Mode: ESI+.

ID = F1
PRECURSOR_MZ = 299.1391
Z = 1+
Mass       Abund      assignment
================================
148.0761   10000      C9H10NO+
188.0712   5459       C11H10NO2+
299.1396   5151       C17H19N2O3+ precursor
284.1161   3052       C16H16N2O3+•
178.0504   1774       C9H8NO3+
134.0606   1077       C8H8NO+
281.1285   725
124.0764   635        C7H10NO+
254.0817   538        C15H12NO3+
149.0797   481
96.0813    409        C6H10N+
189.0745   403
271.1440   350
240.1263   343
210.0917   343
255.1494   312
254.1416   246
285.1189   229
ID: Likely formula C17H18N2O3 ([M+H]+, ion C17H19N2O3+). This scan alone may not settle the call. Confidence 0.89. tR 738 s.

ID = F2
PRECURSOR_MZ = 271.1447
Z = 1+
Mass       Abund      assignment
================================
256.1211   10000      C15H16N2O2+•
271.1437   2966       C16H19N2O2+ precursor
257.1244   1154
227.0585   822
255.1128   755
228.0619   583
242.0816   399
269.1292   397
243.0852   338
241.0959   221
150.1155   215
ID: Likely formula C16H18N2O2 ([M+H]+, ion C16H19N2O2+). Confidence 0.81. tR 738 s.
Structure candidates for C16H18N2O2 [M+H]+, most likely first: CN(C)c1ccc(N(C)c2ccc(C(=O)O)cc2)cc1 (in silico) 12%; something else 88%

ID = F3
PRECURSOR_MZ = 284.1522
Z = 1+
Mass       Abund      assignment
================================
284.1525   10000      C15H18N5O+ precursor
269.1291   7959       C14H15N5O+•
270.1365   5835       C14H16N5O+
255.1133   2268       C13H13N5O+•
238.0867   1615       C13H10N4O+•
252.1028   804        C14H12N4O+•
239.0947   747        C13H11N4O+
240.1024   715
253.1104   704        C14H13N4O+
121.0890   527
188.0715   522
201.0790   418        C10H9N4O+
70.0661    417        C4H8N+
268.1223   411        C14H14N5O+
109.0891   357
134.0969   322        C9H12N+
96.0813    283
251.1184   275
94.0658    245
254.1077   244
225.1389   231
122.0970   214
ID: Best ion formula, uncertain: C15H18N5O+. Confidence 0.64. tR 739 s.

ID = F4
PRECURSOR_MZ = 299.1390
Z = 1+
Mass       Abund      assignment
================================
148.0761   10000      C9H10NO+
188.0712   5718       C11H10NO2+
299.1395   5166       C17H19N2O3+ precursor
284.1163   3418       C16H16N2O3+•
178.0503   1812       C9H8NO3+
134.0605   1176       C8H8NO+
281.1292   856        C17H17N2O2+
124.0761   716        C7H10NO+
254.0811   663
149.0795   550
210.0920   501        C14H12NO+
96.0816    449        C6H10N+
189.0745   382
255.1489   353
240.1262   349
271.1452   349
285.1194   331
196.0433   261
254.1418   254
161.1080   206
ID: Likely formula C17H18N2O3 ([M+H]+, ion C17H19N2O3+). This scan alone may not settle the call. Confidence 0.88. tR 739 s.

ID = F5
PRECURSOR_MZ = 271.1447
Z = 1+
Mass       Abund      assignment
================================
256.1212   10000      C15H16N2O2+•
271.1437   3125       C16H19N2O2+ precursor
257.1242   1097
227.0583   837
255.1130   785
228.0617   635
243.0847   365
242.0819   352
269.1290   307
ID: Likely formula C16H18N2O2 ([M+H]+, ion C16H19N2O2+). Confidence 0.81. tR 739 s.
Structure candidates for C16H18N2O2 [M+H]+, most likely first: CN(C)c1ccc(N(C)c2ccc(C(=O)O)cc2)cc1 (in silico) 12%; something else 88%

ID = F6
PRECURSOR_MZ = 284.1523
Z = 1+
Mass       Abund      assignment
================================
284.1524   10000      C15H18N5O+ precursor
269.1291   8799       C14H15N5O+•
270.1365   6514       C14H16N5O+
255.1133   2600       C13H13N5O+•
238.0868   1458       C13H10N4O+•
252.1024   1033       C14H12N4O+•
240.1024   905        C13H12N4O+•
253.1104   894        C14H13N4O+
239.0951   762        C13H11N4O+
109.0892   545
268.1216   502        C14H14N5O+
70.0659    477        C4H8N+
188.0718   418
121.0891   413
225.1395   316
96.0813    313
134.0969   308
201.0787   269
196.1127   239
194.0973   236
208.1122   228
254.1095   228
256.1170   226
224.1318   201
251.1180   201
239.1543   196
122.0966   192
ID: Best ion formula, uncertain: C15H18N5O+. Confidence 0.64. tR 739 s.

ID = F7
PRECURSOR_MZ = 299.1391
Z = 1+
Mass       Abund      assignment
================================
148.0761   10000      C9H10NO+
188.0711   5811       C11H10NO2+
299.1396   5415       C17H19N2O3+ precursor
284.1163   3472       C16H16N2O3+•
178.0503   1835       C9H8NO3+
134.0605   1202       C8H8NO+
281.1290   757        C17H17N2O2+
124.0762   639        C7H10NO+
254.0812   528
210.0919   517        C14H12NO+
149.0796   496
271.1451   468        C16H19N2O2+
96.0812    390
240.1263   384
285.1197   370
255.1504   313
240.1027   311
189.0749   308
161.1079   257
196.0432   250
269.1301   216
ID: Likely formula C17H18N2O3 ([M+H]+, ion C17H19N2O3+). This scan alone may not settle the call. Confidence 0.89. tR 739 s.

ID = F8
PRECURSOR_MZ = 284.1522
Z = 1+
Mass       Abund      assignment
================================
284.1525   10000      C15H18N5O+ precursor
269.1291   8516       C14H15N5O+•
270.1365   6318       C14H16N5O+
255.1132   2510       C13H13N5O+•
238.0867   1332       C13H10N4O+•
252.1023   1014       C14H12N4O+•
240.1023   1012       C13H12N4O+•
253.1096   800        C14H13N4O+
239.0939   766        C13H11N4O+
109.0892   555
188.0708   552
70.0660    551        C4H8N+
134.0970   520        C9H12N+
225.1389   410
268.1211   391        C14H14N5O+
121.0890   380
194.0971   371
201.0790   360        C10H9N4O+
96.0816    343        C6H10N+
224.1307   222
196.1128   203
122.0968   202
254.1042   195
256.1172   195
239.1552   186
251.1174   182
ID: Best ion formula, uncertain: C15H18N5O+. Confidence 0.64. tR 740 s.

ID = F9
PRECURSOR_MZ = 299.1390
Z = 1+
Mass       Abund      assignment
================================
148.0761   10000      C9H10NO+
299.1397   5713       C17H19N2O3+ precursor
188.0711   5630       C11H10NO2+
284.1162   3567       C16H16N2O3+•
178.0504   1713       C9H8NO3+
134.0604   1243       C8H8NO+
281.1290   908        C17H17N2O2+
124.0764   717        C7H10NO+
254.0812   558
149.0798   493
210.0914   420
255.1502   378
96.0817    371
271.1437   367
189.0747   352
240.1265   341
285.1209   330
196.0432   289
254.1413   260
266.1059   232
240.1029   222
ID: Likely formula C17H18N2O3 ([M+H]+, ion C17H19N2O3+). This scan alone may not settle the call. Confidence 0.88. tR 740 s.

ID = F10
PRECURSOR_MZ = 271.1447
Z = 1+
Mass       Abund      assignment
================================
256.1211   10000      C15H16N2O2+•
271.1438   2996       C16H19N2O2+ precursor
257.1243   1115
227.0582   1022
255.1132   905        C15H15N2O2+
228.0616   656
243.0855   420
269.1294   378
242.0816   351
241.0956   222
150.1154   204
ID: Likely formula C16H18N2O2 ([M+H]+, ion C16H19N2O2+). Confidence 0.81. tR 740 s.
Structure candidates for C16H18N2O2 [M+H]+, most likely first: CN(C)c1ccc(N(C)c2ccc(C(=O)O)cc2)cc1 (in silico) 12%; something else 88%

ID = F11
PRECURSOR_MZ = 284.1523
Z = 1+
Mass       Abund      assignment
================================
284.1524   10000      C15H18N5O+ precursor
269.1290   8760       C14H15N5O+•
270.1364   6714       C14H16N5O+
255.1130   2371       C13H13N5O+•
238.0870   1406       C13H10N4O+•
240.1023   984        C13H12N4O+•
252.1026   891        C14H12N4O+•
253.1097   818        C14H13N4O+
239.0940   701        C13H11N4O+
109.0890   601
70.0659    482        C4H8N+
268.1215   461        C14H14N5O+
188.0706   437
121.0893   424
225.1387   377
201.0792   344
251.1189   290
194.0970   284
96.0813    276
134.0969   272
254.1069   243
122.0967   241
256.1167   213
94.0656    198
196.1126   190
ID: Best ion formula, uncertain: C15H18N5O+. Confidence 0.64. tR 741 s.

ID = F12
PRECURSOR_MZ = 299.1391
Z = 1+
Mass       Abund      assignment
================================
148.0761   10000      C9H10NO+
188.0711   5376       C11H10NO2+
299.1395   5308       C17H19N2O3+ precursor
284.1164   3601       C16H16N2O3+•
178.0503   1799       C9H8NO3+
134.0604   1066       C8H8NO+
281.1291   824        C17H17N2O2+
254.0815   745
124.0760   715        C7H10NO+
149.0796   413
285.1190   339
96.0813    310
271.1443   305
255.1492   287
210.0918   286
240.1261   274
196.0434   246
189.0742   243
254.1422   221
ID: Likely formula C17H18N2O3 ([M+H]+, ion C17H19N2O3+). This scan alone may not settle the call. Confidence 0.89. tR 741 s.

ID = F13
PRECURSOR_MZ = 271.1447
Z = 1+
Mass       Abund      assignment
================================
256.1211   10000      C15H16N2O2+•
271.1438   2781       C16H19N2O2+ precursor
257.1241   1018
255.1131   787
227.0584   786
228.0617   616
243.0854   385
242.0809   379
269.1289   359
253.0976   226
241.0957   219
ID: Likely formula C16H18N2O2 ([M+H]+, ion C16H19N2O2+). Confidence 0.81. tR 741 s.
Structure candidates for C16H18N2O2 [M+H]+, most likely first: CN(C)c1ccc(N(C)c2ccc(C(=O)O)cc2)cc1 (in silico) 12%; something else 88%

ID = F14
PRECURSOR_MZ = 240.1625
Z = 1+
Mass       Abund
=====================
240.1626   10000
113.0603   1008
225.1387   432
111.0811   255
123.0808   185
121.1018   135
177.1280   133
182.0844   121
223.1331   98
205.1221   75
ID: No confident match or formula. tR 741 s.

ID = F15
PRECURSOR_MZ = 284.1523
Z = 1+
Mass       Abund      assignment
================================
284.1525   10000      C15H18N5O+ precursor
269.1291   9199       C14H15N5O+•
270.1366   5649       C14H16N5O+
255.1132   2537       C13H13N5O+•
238.0870   1566       C13H10N4O+•
252.1022   1068       C14H12N4O+•
240.1026   995        C13H12N4O+•
253.1100   855        C14H13N4O+
239.0942   701        C13H11N4O+
109.0891   578
188.0711   530
70.0660    492        C4H8N+
96.0815    490        C6H10N+
268.1213   481        C14H14N5O+
121.0890   430
201.0788   428        C10H9N4O+
134.0968   344
225.1394   300
251.1188   269
194.0966   263
122.0969   251
239.1541   204
196.1122   200
ID: Best ion formula, uncertain: C15H18N5O+. Confidence 0.64. tR 741 s.

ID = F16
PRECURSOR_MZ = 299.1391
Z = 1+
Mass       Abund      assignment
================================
148.0761   10000      C9H10NO+
299.1396   5308       C17H19N2O3+ precursor
188.0712   5132       C11H10NO2+
284.1163   3381       C16H16N2O3+•
178.0505   1683       C9H8NO3+
134.0605   1301       C8H8NO+
281.1292   809        C17H17N2O2+
124.0762   573        C7H10NO+
149.0796   560
254.0818   555        C15H12NO3+
285.1191   402
96.0813    381
210.0914   361
271.1440   338
255.1496   337
240.1263   333
189.0741   327
196.0434   303
254.1422   205
123.0809   202
ID: Likely formula C17H18N2O3 ([M+H]+, ion C17H19N2O3+). This scan alone may not settle the call. Confidence 0.90. tR 741 s.

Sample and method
Run type: blank
Method: hydroxyl derivatization
Study: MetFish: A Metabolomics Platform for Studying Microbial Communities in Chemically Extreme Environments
